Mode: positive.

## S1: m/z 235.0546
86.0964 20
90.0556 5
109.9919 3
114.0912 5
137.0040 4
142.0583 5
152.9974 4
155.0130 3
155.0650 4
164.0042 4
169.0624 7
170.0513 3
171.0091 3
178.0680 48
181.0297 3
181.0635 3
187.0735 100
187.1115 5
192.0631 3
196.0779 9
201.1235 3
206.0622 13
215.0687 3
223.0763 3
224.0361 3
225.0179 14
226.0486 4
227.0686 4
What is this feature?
Formula: undetermined. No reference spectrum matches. The spectrum may be mixed. RT 4.6 min. CE 32.

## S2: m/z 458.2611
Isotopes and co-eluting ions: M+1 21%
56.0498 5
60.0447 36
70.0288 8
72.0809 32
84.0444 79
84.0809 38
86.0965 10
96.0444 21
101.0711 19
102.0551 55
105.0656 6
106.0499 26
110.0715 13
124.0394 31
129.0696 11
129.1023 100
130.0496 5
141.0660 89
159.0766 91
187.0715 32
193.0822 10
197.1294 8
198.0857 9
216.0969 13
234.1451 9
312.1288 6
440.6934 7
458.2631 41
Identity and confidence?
Assigned ions: 159.0766 C6H11N2O3+, 141.0660 C6H9N2O2+, 129.1023 C6H13N2O+, 84.0444 C4H6NO+. Tentative composition C20H36N5O7+. Estimated probability 0.59. RT 4.5 min. CE 32.

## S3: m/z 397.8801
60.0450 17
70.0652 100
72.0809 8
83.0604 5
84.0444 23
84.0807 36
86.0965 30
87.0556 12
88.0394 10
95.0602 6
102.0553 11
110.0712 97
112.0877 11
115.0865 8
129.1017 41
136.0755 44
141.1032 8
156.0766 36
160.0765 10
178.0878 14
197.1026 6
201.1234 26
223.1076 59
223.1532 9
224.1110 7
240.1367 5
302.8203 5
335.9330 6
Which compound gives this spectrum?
By mass alone: 156.0766 C6H10N3O2+, 136.0755 C8H10NO+, 110.0712 C5H8N3+, 84.0807 C5H10N+, 70.0652 C4H8N+. Formula: undetermined. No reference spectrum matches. The spectrum may be mixed. RT 4.4 min. CE 32.

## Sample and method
Organism: Homo sapiens
Acquired on: Thermo Q Exactive HF-X Orbitrap
Preparation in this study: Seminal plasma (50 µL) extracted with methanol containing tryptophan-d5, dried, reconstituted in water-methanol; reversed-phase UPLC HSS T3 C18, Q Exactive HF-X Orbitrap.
Birth outcome: Not-live birth
Clinical group: normal semen quality
Material: seminal plasma
Sample: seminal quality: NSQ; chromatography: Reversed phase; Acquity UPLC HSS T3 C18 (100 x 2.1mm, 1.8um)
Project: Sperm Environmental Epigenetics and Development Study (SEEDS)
